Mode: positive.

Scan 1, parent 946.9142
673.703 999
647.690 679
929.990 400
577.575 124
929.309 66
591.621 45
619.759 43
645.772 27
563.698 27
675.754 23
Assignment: Ion formula probably C61H120NO5+. A better scan would help confirm this. Retention time: 4443 s.

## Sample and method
Species: Homo sapiens
MS platform: LTQ Orbitrap Velos
Preparation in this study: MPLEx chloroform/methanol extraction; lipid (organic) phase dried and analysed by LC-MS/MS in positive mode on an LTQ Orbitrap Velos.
Treatment: MERS-CoV delta4b mutant infection
Material: Calu-3 2B4 cells
Method: lipidomics, positive mode
Time: 18 hours
Dataset: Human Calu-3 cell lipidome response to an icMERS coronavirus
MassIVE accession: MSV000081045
